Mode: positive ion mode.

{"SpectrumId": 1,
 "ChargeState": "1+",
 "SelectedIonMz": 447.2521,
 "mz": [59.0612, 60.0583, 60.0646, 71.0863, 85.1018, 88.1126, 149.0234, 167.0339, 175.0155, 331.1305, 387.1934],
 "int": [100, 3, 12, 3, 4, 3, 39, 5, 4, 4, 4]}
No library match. Tentative formulas, best first: C21H39N2O6S+ 0.11. Low-mass fragments fit 59.0612 C2H7N2+. Retention 1.0 min.

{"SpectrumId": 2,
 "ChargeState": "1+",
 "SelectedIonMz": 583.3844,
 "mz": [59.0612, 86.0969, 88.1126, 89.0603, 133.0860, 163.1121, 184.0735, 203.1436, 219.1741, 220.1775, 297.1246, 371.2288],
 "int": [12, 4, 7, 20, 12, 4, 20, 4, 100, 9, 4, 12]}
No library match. No confident formula. Low-mass fragments fit 89.0603 C4H9O2+, 88.1126 C5H14N+, 59.0612 C2H7N2+. Retention 1.9 min.

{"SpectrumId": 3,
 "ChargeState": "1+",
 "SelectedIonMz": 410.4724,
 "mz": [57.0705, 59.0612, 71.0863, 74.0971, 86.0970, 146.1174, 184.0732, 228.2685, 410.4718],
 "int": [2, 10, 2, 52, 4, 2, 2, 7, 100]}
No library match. Tentative formulas, best first: C28H60N+ 0.78. Under C28H60N+: peaks explained: 228.2685 C15H34N+, 86.0970 C5H12N+, 74.0971 C4H12N+. Retention 3.6 min.

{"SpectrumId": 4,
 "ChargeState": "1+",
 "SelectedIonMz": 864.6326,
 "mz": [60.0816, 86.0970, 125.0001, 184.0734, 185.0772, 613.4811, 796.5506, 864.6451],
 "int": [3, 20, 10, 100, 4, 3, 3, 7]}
Tentative composition C50H89NO8P+. What was isolated is the M+2 isotope of that ion. (p = 0.50). Retention 4.2 min.

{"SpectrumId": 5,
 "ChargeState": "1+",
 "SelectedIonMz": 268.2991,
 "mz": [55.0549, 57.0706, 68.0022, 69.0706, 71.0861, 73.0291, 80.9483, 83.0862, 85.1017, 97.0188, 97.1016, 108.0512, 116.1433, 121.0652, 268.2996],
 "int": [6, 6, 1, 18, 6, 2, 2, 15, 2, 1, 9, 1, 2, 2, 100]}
Tentatively 2-dodecyl-6-methylpiperidine, CCCCCCCCCCCCC1CCCC(C)N1 or a related isomer (C18H37N, [M+H]+). Class: Harmala alkaloids. (p = 0.57). Retention 6.5 min.
Assigned peaks: 55.0549 C4H7+; 57.0706 C4H9+; 69.0706 C5H9+; 71.0861 C5H11+; 83.0862 C6H11+; 85.1017 C6H13+; 97.1016 C7H13+; 116.1433 C7H18N+; 268.2996 precursor
Possible structures for C18H37N [M+H]+ (probability): 2-dodecyl-6-methylpiperidine, CCCCCCCCCCCCC1CCCC(C)N1 0.57; Oleylamine, CCCCCCCCC=CCCCCCCCCN 0.05; none of these 0.38

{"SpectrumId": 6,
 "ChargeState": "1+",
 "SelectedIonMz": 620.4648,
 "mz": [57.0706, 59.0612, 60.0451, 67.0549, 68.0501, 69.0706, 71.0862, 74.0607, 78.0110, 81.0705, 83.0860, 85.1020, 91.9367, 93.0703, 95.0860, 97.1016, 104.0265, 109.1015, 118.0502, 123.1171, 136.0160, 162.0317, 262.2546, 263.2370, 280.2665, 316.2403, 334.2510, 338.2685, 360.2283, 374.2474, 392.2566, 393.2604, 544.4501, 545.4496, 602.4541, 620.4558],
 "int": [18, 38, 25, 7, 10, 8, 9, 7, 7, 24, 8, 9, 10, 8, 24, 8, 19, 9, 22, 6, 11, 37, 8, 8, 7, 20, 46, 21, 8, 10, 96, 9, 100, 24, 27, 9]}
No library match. Tentative formulas, best first: C35H62N3O6+ 0.23. Mass differences fit H2O to 602.4541. Low-mass fragments fit 123.1171 C9H15+, 118.0502 C4H8NO3+, 109.1015 C8H13+, 97.1016 C7H13+, 95.0860 C7H11+, 93.0703 C7H9+, 85.1020 C6H13+, 83.0860 C6H11+, 81.0705 C6H9+, 74.0607 C3H8NO+, 71.0862 C5H11+, 69.0706 C5H9+, 68.0501 C4H6N+, 67.0549 C5H7+, 60.0451 C2H6NO+, 59.0612 C2H7N2+, 57.0706 C4H9+. Retention 6.8 min.

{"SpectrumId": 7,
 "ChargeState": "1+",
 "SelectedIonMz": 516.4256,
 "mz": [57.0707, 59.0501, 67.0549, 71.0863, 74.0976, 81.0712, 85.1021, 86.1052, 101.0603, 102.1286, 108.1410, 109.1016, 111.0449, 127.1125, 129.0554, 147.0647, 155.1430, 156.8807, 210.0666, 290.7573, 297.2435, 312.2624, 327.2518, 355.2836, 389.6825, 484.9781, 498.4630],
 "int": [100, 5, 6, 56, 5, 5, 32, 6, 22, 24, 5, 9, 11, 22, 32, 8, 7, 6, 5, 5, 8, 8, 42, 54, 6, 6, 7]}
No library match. Tentative formulas, best first: C29H58NO6+ 0.82. Under C29H58NO6+: fragments: 355.2836 C21H39O4+, 327.2518 C19H35O4+, 297.2435 C18H33O3+, 155.1430 C10H19O+, 147.0647 C6H11O4+, 129.0554 C6H9O3+, 127.1125 C8H15O+, 111.0449 C6H7O2+, 109.1016 C8H13+, 101.0603 C5H9O2+, 85.1021 C6H13+, 81.0712 C6H9+, 71.0863 C5H11+, 67.0549 C5H7+, 59.0501 C3H7O+, 57.0707 C4H9+. Retention 8.3 min.

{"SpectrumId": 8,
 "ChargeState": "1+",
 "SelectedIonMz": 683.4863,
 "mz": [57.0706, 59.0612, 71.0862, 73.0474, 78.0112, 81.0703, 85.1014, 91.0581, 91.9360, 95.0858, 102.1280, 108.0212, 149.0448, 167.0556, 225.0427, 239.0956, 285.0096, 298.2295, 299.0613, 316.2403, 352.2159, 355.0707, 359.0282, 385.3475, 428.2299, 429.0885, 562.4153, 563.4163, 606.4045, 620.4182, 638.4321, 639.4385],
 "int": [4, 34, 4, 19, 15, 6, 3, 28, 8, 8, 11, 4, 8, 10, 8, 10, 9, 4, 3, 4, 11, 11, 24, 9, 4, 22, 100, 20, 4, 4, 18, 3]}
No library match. No confident formula. Mass differences fit C2H7N to 638.4321. Low-mass fragments fit 102.1280 C6H16N+, 95.0858 C7H11+, 81.0703 C6H9+, 59.0612 C2H7N2+. Retention 8.4 min.

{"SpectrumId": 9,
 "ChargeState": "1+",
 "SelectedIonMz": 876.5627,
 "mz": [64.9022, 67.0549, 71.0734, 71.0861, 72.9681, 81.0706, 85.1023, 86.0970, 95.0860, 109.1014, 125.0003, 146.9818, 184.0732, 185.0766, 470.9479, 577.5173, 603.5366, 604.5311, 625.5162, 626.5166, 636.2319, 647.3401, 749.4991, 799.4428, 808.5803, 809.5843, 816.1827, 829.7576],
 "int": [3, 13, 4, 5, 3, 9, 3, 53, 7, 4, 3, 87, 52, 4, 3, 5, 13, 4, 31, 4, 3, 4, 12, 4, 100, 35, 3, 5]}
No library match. No confident formula. Low-mass fragments fit 95.0860 C7H11+, 86.0970 C5H12N+, 81.0706 C6H9+, 67.0549 C5H7+. Retention 9.1 min.

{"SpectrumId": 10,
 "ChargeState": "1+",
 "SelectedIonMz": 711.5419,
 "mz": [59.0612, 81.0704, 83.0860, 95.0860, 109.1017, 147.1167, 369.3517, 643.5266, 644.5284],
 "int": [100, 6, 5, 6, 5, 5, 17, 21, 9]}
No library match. No confident formula. Low-mass fragments fit 109.1017 C8H13+, 95.0860 C7H11+, 81.0704 C6H9+, 59.0612 C2H7N2+. Retention 11.0 min.

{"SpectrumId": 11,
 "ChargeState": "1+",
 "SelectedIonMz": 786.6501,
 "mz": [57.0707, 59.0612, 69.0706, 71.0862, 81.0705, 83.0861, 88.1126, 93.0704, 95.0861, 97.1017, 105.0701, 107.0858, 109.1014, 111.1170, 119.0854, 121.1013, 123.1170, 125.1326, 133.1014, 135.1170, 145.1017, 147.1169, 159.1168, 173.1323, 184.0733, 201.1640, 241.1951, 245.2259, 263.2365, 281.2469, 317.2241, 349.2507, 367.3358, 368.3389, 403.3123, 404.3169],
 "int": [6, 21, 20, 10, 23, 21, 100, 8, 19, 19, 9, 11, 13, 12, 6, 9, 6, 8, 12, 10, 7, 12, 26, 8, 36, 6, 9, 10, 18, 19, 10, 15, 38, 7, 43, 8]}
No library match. No confident formula. Low-mass fragments fit 147.1169 C11H15+, 145.1017 C11H13+, 135.1170 C10H15+, 133.1014 C10H13+, 125.1326 C9H17+, 123.1170 C9H15+, 121.1013 C9H13+, 111.1170 C8H15+, 109.1014 C8H13+, 107.0858 C8H11+, 105.0701 C8H9+, 97.1017 C7H13+, 95.0861 C7H11+, 93.0704 C7H9+, 88.1126 C5H14N+, 83.0861 C6H11+, 81.0705 C6H9+, 71.0862 C5H11+, 69.0706 C5H9+, 59.0612 C2H7N2+, 57.0707 C4H9+. Retention 12.2 min.

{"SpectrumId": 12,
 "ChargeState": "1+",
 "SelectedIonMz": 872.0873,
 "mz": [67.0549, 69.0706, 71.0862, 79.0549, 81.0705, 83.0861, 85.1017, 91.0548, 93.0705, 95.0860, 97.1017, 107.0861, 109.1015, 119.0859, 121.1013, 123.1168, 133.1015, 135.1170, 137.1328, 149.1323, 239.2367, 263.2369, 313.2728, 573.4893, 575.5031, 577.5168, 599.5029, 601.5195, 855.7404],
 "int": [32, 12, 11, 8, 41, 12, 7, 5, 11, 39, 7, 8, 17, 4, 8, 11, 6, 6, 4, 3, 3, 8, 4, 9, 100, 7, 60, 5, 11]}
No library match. No confident formula. Low-mass fragments fit 135.1170 C10H15+, 133.1015 C10H13+, 123.1168 C9H15+, 121.1013 C9H13+, 109.1015 C8H13+, 107.0861 C8H11+, 97.1017 C7H13+, 95.0860 C7H11+, 93.0705 C7H9+, 85.1017 C6H13+, 83.0861 C6H11+, 81.0705 C6H9+, 79.0549 C6H7+, 71.0862 C5H11+, 69.0706 C5H9+, 67.0549 C5H7+. Retention 12.8 min.

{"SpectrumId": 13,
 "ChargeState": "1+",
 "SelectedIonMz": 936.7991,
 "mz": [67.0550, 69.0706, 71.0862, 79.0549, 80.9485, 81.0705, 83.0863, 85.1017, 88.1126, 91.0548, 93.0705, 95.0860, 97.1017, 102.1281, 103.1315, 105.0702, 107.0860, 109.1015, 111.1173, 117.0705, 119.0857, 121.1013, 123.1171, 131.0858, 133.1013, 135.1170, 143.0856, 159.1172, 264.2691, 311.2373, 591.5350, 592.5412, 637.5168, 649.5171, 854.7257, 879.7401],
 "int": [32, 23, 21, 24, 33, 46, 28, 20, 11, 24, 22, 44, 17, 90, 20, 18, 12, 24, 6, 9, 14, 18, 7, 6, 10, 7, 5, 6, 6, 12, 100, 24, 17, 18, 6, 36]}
Tentative composition C60H106NO6+. A better scan would help confirm this. (p = 0.87). Retention 13.0 min.
Assigned peaks: 67.0550 C5H7+; 69.0706 C5H9+; 71.0862 C5H11+; 79.0549 C6H7+; 81.0705 C6H9+; 83.0863 C6H11+; 85.1017 C6H13+; 91.0548 C7H7+; 93.0705 C7H9+; 95.0860 C7H11+; 97.1017 C7H13+; 105.0702 C8H9+; 107.0860 C8H11+; 109.1015 C8H13+; 111.1173 C8H15+; 117.0705 C9H9+; 119.0857 C9H11+; 121.1013 C9H13+; 123.1171 C9H15+; 131.0858 C10H11+; 133.1013 C10H13+; 135.1170 C10H15+; 143.0856 C11H11+; 159.1172 C12H15+; 264.2691 C18H34N+; 311.2373 C22H31O+; 591.5350 C38H71O4+; 637.5168 C42H69O4+; 649.5171 C43H69O4+; 854.7257 C54H96NO6+; 879.7401 C57H99O6+

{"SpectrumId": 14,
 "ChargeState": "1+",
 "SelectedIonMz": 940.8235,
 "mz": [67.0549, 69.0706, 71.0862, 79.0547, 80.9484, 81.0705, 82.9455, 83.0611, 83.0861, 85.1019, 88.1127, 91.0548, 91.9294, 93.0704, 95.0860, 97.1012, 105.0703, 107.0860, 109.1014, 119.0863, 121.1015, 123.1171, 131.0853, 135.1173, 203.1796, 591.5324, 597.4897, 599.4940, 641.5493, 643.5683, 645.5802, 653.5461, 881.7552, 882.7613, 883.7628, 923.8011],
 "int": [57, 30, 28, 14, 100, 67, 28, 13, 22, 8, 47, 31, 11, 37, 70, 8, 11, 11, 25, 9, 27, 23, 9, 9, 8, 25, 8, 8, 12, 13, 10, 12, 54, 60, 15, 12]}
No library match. No confident formula. Mass differences fit NH3 to 923.8011, C3H9N to 881.7552. Low-mass fragments fit 135.1173 C10H15+, 123.1171 C9H15+, 121.1015 C9H13+, 119.0863 C9H11+, 109.1014 C8H13+, 107.0860 C8H11+, 105.0703 C8H9+, 97.1012 C7H13+, 95.0860 C7H11+, 93.0704 C7H9+, 91.0548 C7H7+, 88.1127 C5H14N+, 85.1019 C6H13+, 83.0861 C6H11+, 83.0611 C4H7N2+, 81.0705 C6H9+, 79.0547 C6H7+, 71.0862 C5H11+, 69.0706 C5H9+, 67.0549 C5H7+. Retention 13.3 min.

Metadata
Sample metadata: run type: pooled QC
Data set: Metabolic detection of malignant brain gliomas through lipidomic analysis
